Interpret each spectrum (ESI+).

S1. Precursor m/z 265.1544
72.0807|132 C4H10N+; 103.0541|77 C8H7+; 120.0807|1000 C8H10N+
Assignment: Likely Phenylalanylvaline, CC(C)C(NC(=O)C(N)Cc1ccccc1)C(=O)O or a close isomer (C14H20N2O3, [M+H]+). Class: Carboxylic acids and derivatives. tR 2.5 min. Collision energy 50.
Possible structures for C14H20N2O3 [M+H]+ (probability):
- Phenylalanylvaline, CC(C)C(NC(=O)C(N)Cc1ccccc1)C(=O)O (0.79)
- something else (0.21)

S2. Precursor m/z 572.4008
70.0652|778 C4H8N+; 72.0807|312 C4H10N+; 86.0965|1000 C5H12N+; 362.7450|301; 502.3839|297 C26H52N3O6+
Assignment: Ion formula probably C28H54N5O7+. tR 2.5 min. Collision energy 50.

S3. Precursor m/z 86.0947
41.0385|219 C3H5+; 42.0338|41 C2H4N+; 43.0541|257 C3H7+; 44.0494|794 C2H6N+; 57.0571|41; 69.0698|214 C5H9+; 86.0963|1000 precursor
Assignment: Likely formula C5H11N ([M+H]+, ion C5H12N+). tR 2.5 min. Collision energy 50.
Possible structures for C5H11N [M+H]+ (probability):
- Piperidine, C1CCNCC1 (0.11)
- something else (0.89)

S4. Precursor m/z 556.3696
70.0651|1000 C4H8N+; 72.0808|264 C4H10N+; 86.0964|631 C5H12N+; 118.9827|219; 132.9720|190; 474.3526|266 C24H48N3O6+
Assignment: Ion formula probably C27H50N5O7+. This scan alone may not settle the call. tR 2.5 min. Collision energy 50.

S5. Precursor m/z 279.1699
86.0963|1000 C5H12N+; 103.0541|45 C8H7+; 120.0806|623 C8H10N+; 166.0857|65 C9H12NO2+
Assignment: [M+H]+ of C15H22N2O3; a weak lead is H-Leu-Phe-OH, CC(C)CC(N)C(=O)NC(Cc1ccccc1)C(=O)O or something close to it. Class: Carboxylic acids and derivatives. tR 2.5 min. Collision energy 50.
Possible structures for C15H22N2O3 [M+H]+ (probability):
- H-Leu-Phe-OH, CC(C)CC(N)C(=O)NC(Cc1ccccc1)C(=O)O (0.53)
- H-Ile-Phe, CCC(C)C(N)C(=O)NC(Cc1ccccc1)C(=O)O (0.06)
- something else (0.41)

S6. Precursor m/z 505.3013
70.0650|1000 C4H8N+; 84.0443|40 C4H6NO+; 86.0963|167 C5H12N+; 120.0811|51 C8H10N+; 136.0756|203 C8H10NO+; 229.1543|314 C11H21N2O3+
Assignment: [M+H]+ of C26H40N4O6; a weak lead is CCC(C)C(NC(=O)C1CCCN1C(=O)C(NC(=O)C(N)Cc1ccc(O)cc1)C(C)CC)C(=O)O or something close to it. tR 2.5 min. Collision energy 50.

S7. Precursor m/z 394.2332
55.0541|73 C4H7+; 70.0650|61 C4H8N+; 72.0807|777 C4H10N+; 86.0963|517 C5H12N+; 91.0543|126 C7H7+; 95.0602|58 C5H7N2+; 110.0714|108 C5H8N3+; 119.0492|94 C8H7O+; 120.0809|51 C8H10N+; 122.0710|102 C6H8N3+; 136.0755|1000 C8H10NO+; 185.1656|99 C10H21N2O+; 213.1016|57 C13H13N2O+; 235.1511|136
Assignment: [M+H]+ of C20H31N3O5; a weak lead is Tyr-Val-Leu, CC(C)CC(NC(=O)C(NC(=O)C(N)Cc1ccc(O)cc1)C(C)C)C(=O)O or something close to it. tR 2.5 min. Collision energy 50.
Possible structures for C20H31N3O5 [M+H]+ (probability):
- Tyr-Val-Leu, CC(C)CC(NC(=O)C(NC(=O)C(N)Cc1ccc(O)cc1)C(C)C)C(=O)O (0.25)
- Tyr-Val-Ile, CCC(C)C(NC(=O)C(NC(=O)C(N)Cc1ccc(O)cc1)C(C)C)C(=O)O (0.07)
- something else (0.68)

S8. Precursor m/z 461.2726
70.0651|656 C4H8N+; 86.0966|90 C5H12N+; 138.0527|269 C5H9NNaO2+; 201.1518|64; 235.1048|148 C10H16N2NaO3+; 251.1363|307 C11H20N2NaO3+; 348.1891|863 C16H27N3NaO4+; 442.8205|64; 461.2747|1000 precursor
Assignment: Likely formula C22H38N4O5 ([M+Na]+, ion C22H38N4NaO5+). tR 2.5 min. Collision energy 50.
Possible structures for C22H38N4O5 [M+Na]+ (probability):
- CC(C)CC(N)C(=O)N1CCCC1C(=O)N1CCCC1C(=O)NC(CC(C)C)C(=O)O (0.05)
- CCC(C)C(N)C(=O)N1CCCC1C(=O)N1CCCC1C(=O)NC(C(=O)O)C(C)CC (in silico) (0.04)
- CCC(C)C(N)C(=O)N1CCCC1C(=O)N1CCCC1C(=O)NC(CC(C)C)C(=O)O (in silico) (0.04)
- something else (0.87)

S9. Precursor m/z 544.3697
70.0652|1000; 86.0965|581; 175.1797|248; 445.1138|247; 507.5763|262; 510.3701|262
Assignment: Small ions: 86.0965 C5H12N+, 70.0652 C4H8N+. Often a marker: 86.0965 (leucine or isoleucine immonium), 70.0652 (proline immonium); isomers are possible. No formula scored well. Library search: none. tR 2.5 min. Collision energy 50.

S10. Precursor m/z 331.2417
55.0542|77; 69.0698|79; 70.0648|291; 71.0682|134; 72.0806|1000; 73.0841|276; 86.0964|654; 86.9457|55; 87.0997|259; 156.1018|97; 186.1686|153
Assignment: Small ions: 156.1018 C8H14NO2+, 86.0964 C5H12N+, 72.0806 C4H10N+, 70.0648 C4H8N+, 69.0698 C5H9+, 55.0542 C4H7+. Often a marker: 86.0964 (leucine or isoleucine immonium), 70.0648 (proline immonium); isomers are possible. No formula scored well. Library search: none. tR 2.5 min. Collision energy 50.

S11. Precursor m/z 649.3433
83.0027|258; 86.0966|1000 C5H12N+; 152.1656|271; 163.0843|256; 182.0583|243 C10H6N4+•
Assignment: Ion formula probably C32H49N4O10+. Another ion of the same compound would help confirm this. tR 2.5 min. Collision energy 50.

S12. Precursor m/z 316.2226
55.0541|79 C4H7+; 72.0807|1000 C4H10N+; 86.0964|55 C5H12N+; 171.1493|165 C9H19N2O+
Assignment: Likely CC(C)C(N)C(=O)NC(C(=O)NC(C(=O)O)C(C)C)C(C)C or a close isomer (C15H29N3O4, [M+H]+). Class: Polypeptides. tR 2.5 min. Collision energy 50.
Possible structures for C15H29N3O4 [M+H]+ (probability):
- CC(C)C(N)C(=O)NC(C(=O)NC(C(=O)O)C(C)C)C(C)C (0.77)
- something else (0.23)

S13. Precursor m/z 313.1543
103.0542|94 C8H7+; 120.0807|1000 C8H10N+
Assignment: Likely Phe-Phe, NC(Cc1ccccc1)C(=O)NC(Cc1ccccc1)C(=O)O or a close isomer (C18H20N2O3, [M+H]+). Class: Carboxylic acids and derivatives. tR 2.5 min. Collision energy 50.
Possible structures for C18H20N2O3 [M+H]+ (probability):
- Phe-Phe, NC(Cc1ccccc1)C(=O)NC(Cc1ccccc1)C(=O)O (0.82)
- something else (0.18)

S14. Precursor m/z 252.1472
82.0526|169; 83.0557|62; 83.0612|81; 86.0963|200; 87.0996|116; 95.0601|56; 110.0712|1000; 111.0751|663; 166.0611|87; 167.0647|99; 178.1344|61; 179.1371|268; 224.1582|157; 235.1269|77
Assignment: Small ions: 110.0712 C5H8N3+, 95.0601 C5H7N2+, 86.0963 C5H12N+. Often a marker: 110.0712 (histidine immonium), 86.0963 (leucine or isoleucine immonium); isomers are possible. No formula scored well. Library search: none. The spectrum may be mixed. tR 2.5 min. Collision energy 50.

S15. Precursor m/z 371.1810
55.0542|132 C4H7+; 69.0698|374 C5H9+; 70.0650|935 C4H8N+; 72.0806|1000 C4H10N+; 86.0963|813 C5H12N+; 97.0282|295 C5H5O2+; 112.0394|136 C5H6NO2+; 113.0233|255 C5H5O3+; 127.0866|400 C6H11N2O+; 155.0814|248 C7H11N2O2+; 168.1022|215 C9H14NO2+; 180.1014|266 C10H14NO2+; 182.1167|217 C10H16NO2+; 226.1072|470 C11H16NO4+
Assignment: Ion formula probably C17H27N2O7+. tR 2.5 min. Collision energy 50.

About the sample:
MS platform: Thermo Orbitrap Exploris 240
Run type: pooled QC
This injection: material: Bacterial cells
Dataset: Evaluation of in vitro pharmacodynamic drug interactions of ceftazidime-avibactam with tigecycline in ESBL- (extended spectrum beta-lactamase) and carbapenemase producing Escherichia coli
